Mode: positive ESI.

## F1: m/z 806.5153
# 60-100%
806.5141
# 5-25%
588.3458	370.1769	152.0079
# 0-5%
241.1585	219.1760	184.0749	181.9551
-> [M+Na]+ of C48H69N3O6; a weak lead is CC(C)Cc1cc(Cn2c(=O)n(Cc3cc(CC(C)C)c(O)c(C(C)(C)C)c3)c(=O)n(Cc3cc(CC(C)C)c(O)c(C(C)(C)C)c3)c2=O)cc(C(C)(C)C)c1O or something close to it. Likely class: Benzene and substituted derivatives. RT 45.0 min.
Possible structures for C48H69N3O6 [M+Na]+ (probability): Irganox 3114, CC(C)(C)c1cc(Cn2c(=O)n(Cc3cc(C(C)(C)C)c(O)c(C(C)(C)C)c3)c(=O)n(Cc3cc(C(C)(C)C)c(O)c(C(C)(C)C)c3)c2=O)cc(C(C)(C)C)c1O, p=0.30; CC(C)Cc1cc(Cn2c(=O)n(Cc3cc(CC(C)C)c(O)c(C(C)(C)C)c3)c(=O)n(Cc3cc(CC(C)C)c(O)c(C(C)(C)C)c3)c2=O)cc(C(C)(C)C)c1O, p=0.03; none of these, p=0.67
Annotated peaks: m/z 152.0079 C3H3N3NaO3+; m/z 184.0749 C10H11NNaO+; m/z 219.1760 C15H23O+; m/z 241.1585 C15H22NaO+; m/z 370.1769 C18H25N3NaO4+; m/z 806.5141 precursor

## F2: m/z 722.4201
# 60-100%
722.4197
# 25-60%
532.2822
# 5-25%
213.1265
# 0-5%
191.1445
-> C42H57N3NaO6+; most likely C42H57N3O6 as [M+Na]+. No structure assigned. Likely class: Benzene and substituted derivatives. RT 45.2 min.
Possible structures for C42H57N3O6 [M+Na]+ (probability): Antioxidant TH-1790, Cc1cc(C(C)(C)C)c(O)c(C)c1Cn1c(=O)n(Cc2c(C)cc(C(C)(C)C)c(O)c2C)c(=O)n(Cc2c(C)cc(C(C)(C)C)c(O)c2C)c1=O, p=0.30; CCc1cc(Cn2c(=O)n(Cc3cc(CC)c(O)c(C(C)(C)C)c3)c(=O)n(Cc3cc(CC)c(O)c(C(C)(C)C)c3)c2=O)cc(C(C)(C)C)c1O, p=0.04; CC(C)c1cc(Cn2c(=O)n(Cc3cc(C(C)C)c(O)c(C(C)C)c3)c(=O)n(Cc3cc(C(C)C)c(O)c(C(C)C)c3)c2=O)cc(C(C)C)c1O, p=0.04; none of these, p=0.62
Annotated peaks: m/z 191.1445 C13H19O+; m/z 213.1265 C13H18NaO+; m/z 532.2822 C29H39N3NaO5+ (loss of C13H18O); m/z 722.4197 precursor

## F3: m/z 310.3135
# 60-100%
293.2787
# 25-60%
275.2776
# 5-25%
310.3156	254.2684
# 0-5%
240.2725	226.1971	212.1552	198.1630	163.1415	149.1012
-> Tentative composition C20H40NO+. Some main peaks are unassigned, so the spectrum may be mixed. RT 45.3 min.

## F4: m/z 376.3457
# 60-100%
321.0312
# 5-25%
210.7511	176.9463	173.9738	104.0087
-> Tentative composition C21H46NO4+. Some main peaks are unassigned, so the spectrum may be mixed. RT 45.3 min.

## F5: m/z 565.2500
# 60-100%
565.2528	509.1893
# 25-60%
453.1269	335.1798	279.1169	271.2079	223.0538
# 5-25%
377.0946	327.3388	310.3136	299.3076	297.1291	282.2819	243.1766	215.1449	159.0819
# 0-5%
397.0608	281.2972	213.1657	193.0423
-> Tentative composition C29H43O7P2+. RT 45.6 min.
Annotated peaks: m/z 159.0819 C11H11O+; m/z 213.1657 C16H21+; m/z 215.1449 C15H19O+; m/z 223.0538 C11H12O3P+; m/z 243.1766 C17H23O+; m/z 271.2079 C19H27O+; m/z 279.1169 C15H20O3P+; m/z 297.1291 C22H17O+; m/z 335.1798 C19H28O3P+; m/z 377.0946 C15H23O7P2+ (loss of C14H20); m/z 453.1269 C21H27O7P2+ (loss of C8H16); m/z 509.1893 C25H35O7P2+ (loss of C4H8); m/z 565.2528 precursor

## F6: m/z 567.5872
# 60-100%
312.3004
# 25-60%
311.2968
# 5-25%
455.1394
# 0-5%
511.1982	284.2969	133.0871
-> Tentative composition C36H75N2O2+. A better scan would help confirm this. RT 45.7 min.

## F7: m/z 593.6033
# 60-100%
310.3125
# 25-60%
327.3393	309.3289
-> Likely CCCCCCCCCCCCCCCCCC(=O)NCCNC(=O)CCCCCCCCCCCCCCCCC or a close isomer (C38H76N2O2, [M+H]+). RT 45.7 min.
Possible structures for C38H76N2O2 [M+H]+ (probability): CCCCCCCCCCCCCCCCCC(=O)NCCNC(=O)CCCCCCCCCCCCCCCCC, p=0.75; none of these, p=0.25
Annotated peaks: m/z 309.3289 C20H41N2+; m/z 310.3125 C20H40NO+; m/z 327.3393 C20H43N2O+

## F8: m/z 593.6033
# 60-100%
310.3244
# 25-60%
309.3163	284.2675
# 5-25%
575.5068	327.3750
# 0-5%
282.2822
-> Likely CCCCCCCCCCCCCCCCCC(=O)NCCNC(=O)CCCCCCCCCCCCCCCCC or a close isomer (C38H76N2O2, [M+H]+). A better scan would help confirm this. RT 45.7 min.
Possible structures for C38H76N2O2 [M+H]+ (probability): CCCCCCCCCCCCCCCCCC(=O)NCCNC(=O)CCCCCCCCCCCCCCCCC, p=0.71; none of these, p=0.29
Annotated peaks: m/z 282.2822 C18H36NO+; m/z 327.3750 C21H47N2+

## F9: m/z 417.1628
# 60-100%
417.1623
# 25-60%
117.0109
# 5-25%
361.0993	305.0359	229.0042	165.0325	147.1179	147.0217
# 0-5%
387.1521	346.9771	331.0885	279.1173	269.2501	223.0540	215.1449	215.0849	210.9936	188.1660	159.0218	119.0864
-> [M+H]+ of C19H30O6P2; a weak lead is CC(C)(C)c1ccc(OP2OCC3(COP(O)OC3)CO2)c(C(C)(C)C)c1 or something close to it. RT 46.2 min.
Possible structures for C19H30O6P2 [M+H]+ (probability): CC(C)(C)c1ccc(OP2OCC3(COP(O)OC3)CO2)c(C(C)(C)C)c1, p=0.35; CC(C)(C)c1cccc(C(C)(C)C)c1OP1OCC2(COP(O)OC2)CO1 (in silico), p=0.03; none of these, p=0.62
Annotated peaks: m/z 119.0864 C9H11+; m/z 147.0217 C5H8O3P+; m/z 147.1179 C11H15+; m/z 210.9936 C5H9O5P2+; m/z 215.0849 C10H16O3P+; m/z 229.0042 C5H11O6P2+ (loss of C14H20); m/z 279.1173 C15H20O3P+ (loss of C4H11O3P); m/z 305.0359 C11H15O6P2+ (loss of C8H16); m/z 331.0885 C14H21O5P2+ (loss of C5H10O); m/z 361.0993 C15H23O6P2+ (loss of C4H8); m/z 387.1521 C18H29O5P2+ (loss of CH2O); m/z 417.1623 precursor

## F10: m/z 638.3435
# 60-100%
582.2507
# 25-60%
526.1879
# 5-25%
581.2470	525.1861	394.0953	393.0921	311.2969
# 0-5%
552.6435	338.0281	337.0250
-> Tentative composition C33H54NO7P2+. Another ion of the same compound would help confirm this. Some main peaks are unassigned, so the spectrum may be mixed. RT 46.3 min.

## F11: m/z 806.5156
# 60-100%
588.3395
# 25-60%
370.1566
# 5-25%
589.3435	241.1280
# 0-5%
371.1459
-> Tentative composition C48H69N3NaO6+. A better scan would help confirm this. RT 46.4 min.

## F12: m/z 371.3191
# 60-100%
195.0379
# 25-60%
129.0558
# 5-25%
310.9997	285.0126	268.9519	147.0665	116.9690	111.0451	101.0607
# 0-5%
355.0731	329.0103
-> Composition C22H43O4+; not identified further. Some main peaks are unassigned, so the spectrum may be mixed. RT 46.6 min.

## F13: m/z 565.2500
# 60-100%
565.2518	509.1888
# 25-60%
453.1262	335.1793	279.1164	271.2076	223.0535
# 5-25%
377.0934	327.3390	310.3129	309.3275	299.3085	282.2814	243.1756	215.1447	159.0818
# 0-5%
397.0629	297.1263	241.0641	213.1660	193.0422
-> Tentative composition C29H43O7P2+. RT 46.7 min.
Annotated peaks: m/z 159.0818 C11H11O+; m/z 213.1660 C16H21+; m/z 215.1447 C15H19O+; m/z 223.0535 C11H12O3P+; m/z 241.0641 C11H14O4P+; m/z 243.1756 C17H23O+; m/z 271.2076 C19H27O+; m/z 279.1164 C15H20O3P+; m/z 335.1793 C19H28O3P+; m/z 377.0934 C15H23O7P2+ (loss of C14H20); m/z 397.0629 C17H19O7P2+ (loss of C12H24); m/z 453.1262 C21H27O7P2+ (loss of C8H16); m/z 509.1888 C25H35O7P2+ (loss of C4H8); m/z 565.2518 precursor

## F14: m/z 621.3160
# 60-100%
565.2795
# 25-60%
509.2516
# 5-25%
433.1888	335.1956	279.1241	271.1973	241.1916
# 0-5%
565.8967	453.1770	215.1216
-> Composition C33H51O7P2+; not identified further. A better scan would help confirm this. RT 47.3 min.

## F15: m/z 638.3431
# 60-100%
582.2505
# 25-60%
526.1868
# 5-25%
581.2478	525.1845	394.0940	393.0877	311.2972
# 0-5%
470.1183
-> Composition C33H54NO7P2+; not identified further. Another ion of the same compound would help confirm this. Some main peaks are unassigned, so the spectrum may be mixed. RT 47.3 min.

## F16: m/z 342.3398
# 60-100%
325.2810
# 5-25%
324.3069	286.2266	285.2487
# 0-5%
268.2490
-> Tentative composition C21H44NO2+. Some main peaks are unassigned, so the spectrum may be mixed. RT 47.4 min.

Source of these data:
Source: Mus musculus
Instrument: LTQ Orbitrap Velos
Preparation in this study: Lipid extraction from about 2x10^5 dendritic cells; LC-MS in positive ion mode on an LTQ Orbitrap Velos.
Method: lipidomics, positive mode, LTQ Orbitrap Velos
Material: dendritic cells
Treatment: West Nile virus wild type (WNV-NY)
Time: 24 h
Title: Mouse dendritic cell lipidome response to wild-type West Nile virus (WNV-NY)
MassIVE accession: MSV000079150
